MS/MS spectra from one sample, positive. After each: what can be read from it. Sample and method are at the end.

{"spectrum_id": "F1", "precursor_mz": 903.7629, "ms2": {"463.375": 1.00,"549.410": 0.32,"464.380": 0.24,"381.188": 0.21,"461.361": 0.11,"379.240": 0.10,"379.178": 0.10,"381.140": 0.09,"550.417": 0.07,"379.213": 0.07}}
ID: Likely 3-hydroxy palmitic acid-C11:0, CCCCCCCCCCCCCC(CC(=O)O)OC(=O)CCCCCCCCCC or a close isomer (C27H52O4, [2M+Na]+). This ion alone may not settle the call. Estimated probability 0.78. tR 412 s.

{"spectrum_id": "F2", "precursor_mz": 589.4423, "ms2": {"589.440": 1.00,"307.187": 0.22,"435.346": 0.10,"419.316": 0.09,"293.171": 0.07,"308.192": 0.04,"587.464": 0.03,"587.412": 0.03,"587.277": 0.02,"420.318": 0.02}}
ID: C34H62NaO6+; most likely C34H62O6 as [M+Na]+. No structure assigned. A better scan would help confirm this. Estimated probability 0.70. tR 449 s.

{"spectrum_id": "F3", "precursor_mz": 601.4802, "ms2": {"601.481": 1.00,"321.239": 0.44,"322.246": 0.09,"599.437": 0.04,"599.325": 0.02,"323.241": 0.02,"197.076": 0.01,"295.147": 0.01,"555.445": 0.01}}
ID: C36H66NaO5+; most likely C36H66O5 as [M+Na]+. No structure assigned. Estimated probability 0.73. tR 382 s.
Structure candidates for C36H66O5 [M+Na]+, most likely first: 7% CCCCCCC(O)CC=CCCCCCCCC(=O)OC(=O)CCCCCCCC=CCC(O)CCCCCC | 6% 12-[(12R)-12-hydroxyoctadec-9-enoyl]oxyoctadec-2-enoic acid, CCCCCCC(O)CC=CCCCCCCCC(=O)OC(CCCCCC)CCCCCCCCC=CC(=O)O | 87% none of these

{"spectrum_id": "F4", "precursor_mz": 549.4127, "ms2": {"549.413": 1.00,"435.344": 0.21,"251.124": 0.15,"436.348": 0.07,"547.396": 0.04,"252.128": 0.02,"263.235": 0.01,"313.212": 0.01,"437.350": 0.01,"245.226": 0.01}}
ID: C31H58NaO6+; most likely C31H58O6 as [M+Na]+. No structure assigned. A better scan would help confirm this. Estimated probability 0.79. tR 414 s.

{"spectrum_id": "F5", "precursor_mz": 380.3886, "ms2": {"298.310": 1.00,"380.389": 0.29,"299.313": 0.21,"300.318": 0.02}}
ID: C25H50NO+; most likely C25H49NO as [M+H]+. No structure assigned. Estimated probability 0.74. tR 394 s.

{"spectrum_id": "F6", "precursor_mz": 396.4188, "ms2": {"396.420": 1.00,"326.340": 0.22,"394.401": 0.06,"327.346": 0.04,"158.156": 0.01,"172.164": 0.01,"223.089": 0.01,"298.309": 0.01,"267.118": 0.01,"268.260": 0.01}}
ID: The ion is C26H54NO+. A better scan would help confirm this. Estimated probability 0.91. tR 426 s.

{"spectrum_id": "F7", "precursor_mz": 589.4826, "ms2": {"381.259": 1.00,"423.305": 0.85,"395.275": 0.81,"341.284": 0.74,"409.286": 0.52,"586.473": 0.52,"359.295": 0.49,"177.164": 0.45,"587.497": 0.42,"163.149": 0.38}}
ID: Tentative composition C37H65O5+. A better scan would help confirm this. Much of the strong signal is not assigned to this ion. tR 381 s.

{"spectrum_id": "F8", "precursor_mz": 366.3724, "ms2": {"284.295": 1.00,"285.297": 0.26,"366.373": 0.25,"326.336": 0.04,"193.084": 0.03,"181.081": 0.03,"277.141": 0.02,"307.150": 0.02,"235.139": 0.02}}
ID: Tentative composition C24H48NO+. A better scan would help confirm this. Estimated probability 0.88. tR 375 s.
Structure candidates for C24H47NO [M+H]+, most likely first: 19% N-cyclohexyloctadecanamide, CCCCCCCCCCCCCCCCCC(=O)NC1CCCCC1 | 3% N-(3-ethylcyclobutyl)octadecanamide, CCCCCCCCCCCCCCCCCC(=O)NC1CC(CC)C1 | 78% none of these

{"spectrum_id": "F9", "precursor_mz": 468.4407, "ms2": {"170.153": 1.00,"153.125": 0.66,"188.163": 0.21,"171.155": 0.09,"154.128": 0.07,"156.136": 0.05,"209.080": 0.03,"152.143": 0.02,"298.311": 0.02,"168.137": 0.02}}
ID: The ion is C29H58NO3+. Class: Fatty Acyls. A better scan would help confirm this. Estimated probability 0.98. tR 425 s.

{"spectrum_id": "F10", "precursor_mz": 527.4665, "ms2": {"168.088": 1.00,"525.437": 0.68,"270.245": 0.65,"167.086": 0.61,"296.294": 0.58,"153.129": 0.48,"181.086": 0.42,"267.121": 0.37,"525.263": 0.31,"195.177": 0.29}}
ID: Tentative composition C32H63O5+. A better scan would help confirm this. Much of the strong signal is not assigned to this ion. tR 426 s.

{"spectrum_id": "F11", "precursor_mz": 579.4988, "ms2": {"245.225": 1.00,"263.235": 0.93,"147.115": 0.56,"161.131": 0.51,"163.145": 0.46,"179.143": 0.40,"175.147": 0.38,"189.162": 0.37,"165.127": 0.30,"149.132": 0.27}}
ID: Tentative composition C36H67O5+. A better scan would help confirm this. tR 382 s.

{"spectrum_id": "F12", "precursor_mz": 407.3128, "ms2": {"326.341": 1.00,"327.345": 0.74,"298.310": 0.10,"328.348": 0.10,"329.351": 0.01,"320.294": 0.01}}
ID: The ion is C23H44NaO4+. This ion alone may not settle the call. Much of the strong signal is not assigned to this ion. tR 374 s.

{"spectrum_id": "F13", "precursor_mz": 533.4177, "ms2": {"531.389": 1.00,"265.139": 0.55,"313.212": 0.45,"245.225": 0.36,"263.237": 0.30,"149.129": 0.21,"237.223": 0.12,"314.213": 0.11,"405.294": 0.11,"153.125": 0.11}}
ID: Formula: undetermined. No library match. tR 398 s.

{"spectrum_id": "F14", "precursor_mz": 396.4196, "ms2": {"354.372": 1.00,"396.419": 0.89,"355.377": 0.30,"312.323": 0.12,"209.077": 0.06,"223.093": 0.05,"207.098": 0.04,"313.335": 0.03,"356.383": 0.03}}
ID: Neutral losses: C3H6 to 354.372. C26H54NO+; most likely C26H53NO as [M+H]+. No structure assigned. A better scan would help confirm this. Estimated probability 0.82. tR 448 s.
Structure candidates for C26H53NO [M+H]+, most likely first: 7% N,N-dibutyloctadecanamide, CCCCCCCCCCCCCCCCCC(=O)N(CCCC)CCCC | 3% N,N-bis(2-methylpropyl)octadecanamide, CCCCCCCCCCCCCCCCCC(=O)N(CC(C)C)CC(C)C | 90% none of these

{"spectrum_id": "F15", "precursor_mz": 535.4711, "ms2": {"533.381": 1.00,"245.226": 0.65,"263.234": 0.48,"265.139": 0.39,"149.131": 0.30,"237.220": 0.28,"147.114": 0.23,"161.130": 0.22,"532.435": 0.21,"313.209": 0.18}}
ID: Tentative composition C34H63O4+. A better scan would help confirm this. Much of the strong signal is not assigned to this ion. tR 399 s.

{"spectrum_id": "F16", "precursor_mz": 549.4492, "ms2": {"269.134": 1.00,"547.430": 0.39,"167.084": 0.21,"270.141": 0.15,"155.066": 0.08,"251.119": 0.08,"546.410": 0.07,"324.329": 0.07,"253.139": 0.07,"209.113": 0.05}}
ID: Ranked ion formulas (unconfirmed): C29H61N2O7+ (68% of fragment height). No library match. tR 410 s.

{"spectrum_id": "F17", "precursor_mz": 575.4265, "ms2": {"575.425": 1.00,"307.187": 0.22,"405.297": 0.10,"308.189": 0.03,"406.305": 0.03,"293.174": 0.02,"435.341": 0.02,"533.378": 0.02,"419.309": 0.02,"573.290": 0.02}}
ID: Tentative composition C33H60NaO6+. Estimated probability 0.51. tR 434 s.

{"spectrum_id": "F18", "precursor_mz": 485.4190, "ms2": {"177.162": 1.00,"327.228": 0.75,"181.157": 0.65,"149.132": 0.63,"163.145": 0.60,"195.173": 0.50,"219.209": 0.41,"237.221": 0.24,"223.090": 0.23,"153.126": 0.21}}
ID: Tentative composition C29H57O5+. A better scan would help confirm this. tR 386 s.

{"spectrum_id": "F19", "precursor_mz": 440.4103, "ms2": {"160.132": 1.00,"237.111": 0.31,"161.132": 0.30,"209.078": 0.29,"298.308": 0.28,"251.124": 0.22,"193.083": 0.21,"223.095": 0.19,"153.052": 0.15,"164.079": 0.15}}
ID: The ion is C27H54NO3+. A better scan would help confirm this. Much of the strong signal is not assigned to this ion. tR 395 s.

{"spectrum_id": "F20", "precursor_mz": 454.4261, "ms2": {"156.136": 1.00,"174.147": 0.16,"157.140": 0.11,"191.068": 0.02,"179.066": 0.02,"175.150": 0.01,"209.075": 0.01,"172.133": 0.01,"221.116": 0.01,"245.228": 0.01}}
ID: Tentative composition C28H56NO3+. Much of the strong signal is not assigned to this ion. tR 410 s.

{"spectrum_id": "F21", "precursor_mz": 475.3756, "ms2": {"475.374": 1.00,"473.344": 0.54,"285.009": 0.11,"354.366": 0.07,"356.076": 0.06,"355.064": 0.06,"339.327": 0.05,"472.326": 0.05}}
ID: The ion is C28H52NaO4+. A better scan would help confirm this. tR 399 s.

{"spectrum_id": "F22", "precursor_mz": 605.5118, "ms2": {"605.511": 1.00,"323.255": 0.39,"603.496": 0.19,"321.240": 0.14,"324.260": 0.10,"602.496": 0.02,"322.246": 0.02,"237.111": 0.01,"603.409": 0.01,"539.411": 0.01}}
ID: C36H70NaO5+; most likely C36H70O5 as [M+Na]+. No structure assigned. This ion alone may not settle the call. Estimated probability 0.88. tR 420 s.

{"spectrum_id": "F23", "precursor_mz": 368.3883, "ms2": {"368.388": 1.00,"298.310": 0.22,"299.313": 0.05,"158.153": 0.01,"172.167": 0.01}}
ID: C24H50NO+; most likely C24H49NO as [M+H]+. No structure assigned. Class: Fatty Acyls. Estimated probability 0.99. tR 387 s.
Structure candidates for C24H49NO [M+H]+, most likely first: 13% amylamine-C19:0, CCCCCCCCCCCCCCCCCCC(=O)NCCCCC | 4% CCCCCCCCCCCCCCCCCCC(=O)NCCC(C)C (in silico) | 3% CCCCCCCCCCCCCCCCCCC(=O)NCC(C)CC (in silico) | 80% none of these

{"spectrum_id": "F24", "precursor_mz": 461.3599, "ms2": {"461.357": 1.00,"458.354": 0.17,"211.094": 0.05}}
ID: Tentative composition C27H50NaO4+. A better scan would help confirm this. tR 385 s.

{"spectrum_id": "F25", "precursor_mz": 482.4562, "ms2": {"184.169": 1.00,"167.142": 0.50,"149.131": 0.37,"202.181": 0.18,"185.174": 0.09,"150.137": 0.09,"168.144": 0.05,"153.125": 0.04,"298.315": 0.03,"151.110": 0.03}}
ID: C30H60NO3+; most likely C30H59NO3 as [M+H]+. No structure assigned. A better scan would help confirm this. Estimated probability 0.73. tR 440 s.

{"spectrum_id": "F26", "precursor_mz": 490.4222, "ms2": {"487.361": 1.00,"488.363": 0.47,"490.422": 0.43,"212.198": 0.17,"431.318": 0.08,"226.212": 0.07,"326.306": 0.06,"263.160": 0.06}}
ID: The ion is C29H57NNaO3+. This ion alone may not settle the call. Much of the strong signal is not assigned to this ion. tR 427 s.

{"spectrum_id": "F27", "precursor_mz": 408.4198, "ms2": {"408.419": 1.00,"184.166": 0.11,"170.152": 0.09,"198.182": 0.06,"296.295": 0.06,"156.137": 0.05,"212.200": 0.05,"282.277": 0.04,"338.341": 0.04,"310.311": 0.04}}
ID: Tentative composition C27H54NO+. A better scan would help confirm this. tR 413 s.

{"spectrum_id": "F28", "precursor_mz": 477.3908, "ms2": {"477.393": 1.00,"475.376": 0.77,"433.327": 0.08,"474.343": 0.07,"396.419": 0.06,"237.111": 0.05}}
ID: Tentative composition C28H54NaO4+. This ion alone may not settle the call. tR 426 s.

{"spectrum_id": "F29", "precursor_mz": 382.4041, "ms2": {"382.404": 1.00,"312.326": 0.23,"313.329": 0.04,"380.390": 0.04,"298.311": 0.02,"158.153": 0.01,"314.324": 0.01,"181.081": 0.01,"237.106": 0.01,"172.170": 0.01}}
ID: Peaks explained: 312.326 C20H42NO+, 298.311 C19H40NO+, 158.153 C9H20NO+. Likely amylamine-C20:0, CCCCCCCCCCCCCCCCCCCC(=O)NCCCCC or a close isomer (C25H51NO, [M+H]+). Class: Fatty Acyls. Estimated probability 0.82. tR 408 s.
Structure candidates for C25H51NO [M+H]+, most likely first: 23% amylamine-C20:0, CCCCCCCCCCCCCCCCCCCC(=O)NCCCCC | 5% CCCCCCCCCCCCCCCCCCCC(=O)NCC(C)CC (in silico) | 3% CCCCCCCCCCCCCCCCCCCC(=O)NCCC(C)C (in silico) | 69% none of these

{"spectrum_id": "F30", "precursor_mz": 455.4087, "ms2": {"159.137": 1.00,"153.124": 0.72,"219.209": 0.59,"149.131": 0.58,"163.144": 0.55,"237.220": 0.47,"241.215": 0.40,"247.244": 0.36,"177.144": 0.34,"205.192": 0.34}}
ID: The ion is C28H55O4+. A better scan would help confirm this. tR 431 s.

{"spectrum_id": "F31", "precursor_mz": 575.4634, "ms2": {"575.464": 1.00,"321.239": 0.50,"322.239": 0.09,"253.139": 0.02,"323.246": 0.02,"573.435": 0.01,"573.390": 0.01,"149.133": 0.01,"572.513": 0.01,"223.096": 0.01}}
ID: Ranked ion formulas (unconfirmed): C31H63N2O7+ (55% of fragment height). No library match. tR 400 s.

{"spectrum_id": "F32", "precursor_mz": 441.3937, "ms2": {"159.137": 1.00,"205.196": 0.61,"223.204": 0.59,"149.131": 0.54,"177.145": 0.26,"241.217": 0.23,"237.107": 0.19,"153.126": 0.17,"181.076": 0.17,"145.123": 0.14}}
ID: The ion is C27H53O4+. A better scan would help confirm this. tR 416 s.

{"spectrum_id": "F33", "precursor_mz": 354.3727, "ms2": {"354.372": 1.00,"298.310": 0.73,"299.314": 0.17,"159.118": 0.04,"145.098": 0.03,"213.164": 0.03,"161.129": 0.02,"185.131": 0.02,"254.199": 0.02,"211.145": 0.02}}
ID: Neutral losses: C4H8 to 298.310. C23H48NO+; most likely C23H47NO as [M+H]+. No structure assigned. A better scan would help confirm this. Estimated probability 0.78. tR 373 s.
Structure candidates for C23H47NO [M+H]+, most likely first: 10% N-pentan-3-yloctadecanamide, CCCCCCCCCCCCCCCCCC(=O)NC(CC)CC | 6% amylamine-C18:0, CCCCCCCCCCCCCCCCCC(=O)NCCCCC | 3% N-(3-methylbutyl)octadecanamide, CCCCCCCCCCCCCCCCCC(=O)NCCC(C)C | 81% none of these

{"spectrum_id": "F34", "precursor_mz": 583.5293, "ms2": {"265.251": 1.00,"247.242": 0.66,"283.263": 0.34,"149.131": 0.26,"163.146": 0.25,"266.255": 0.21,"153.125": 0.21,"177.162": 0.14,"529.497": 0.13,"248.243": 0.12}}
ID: Neutral losses: 3 H2O to 529.497. C36H71O5+; most likely C36H70O5 as [M+H]+. No structure assigned. Class: Fatty Acyls. A better scan would help confirm this. Estimated probability 0.89. tR 419 s.
Structure candidates for C36H70O5 [M+H]+, most likely first: 22% 12-(12-hydroxyoctadecanoyloxy)octadecanoic acid, CCCCCCC(O)CCCCCCCCCCC(=O)OC(CCCCCC)CCCCCCCCCCC(=O)O | 6% 2-(12-hydroxyoctadecanoyloxy)octadecanoic acid, CCCCCCCCCCCCCCCCC(OC(=O)CCCCCCCCCCC(O)CCCCCC)C(=O)O | 5% 12-(7-hydroxyoctadecanoyloxy)octadecanoic acid, CCCCCCCCCCCC(O)CCCCCC(=O)OC(CCCCCC)CCCCCCCCCCC(=O)O | 3% 2-(18-hydroxyoctadecanoyloxy)octadecanoic acid, CCCCCCCCCCCCCCCCC(OC(=O)CCCCCCCCCCCCCCCCCO)C(=O)O | 64% none of these

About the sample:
MS platform: maXis
Preparation in this study: Chemically synthesized acyl ester mixtures; LC-MS/MS on Bruker maXis HD Q-ToF, Kinetex polar C18 column, water/acetonitrile with 0.1% formic acid gradient, positive mode.
Run type: standard
Material: synthetic acyl ester mixture with fatty acid C19:0
Method: LC-MS/MS, maXis Q-ToF, positive mode
Project: Synthetic mixtures of acyl esters
Tags: acyl esters, lipid
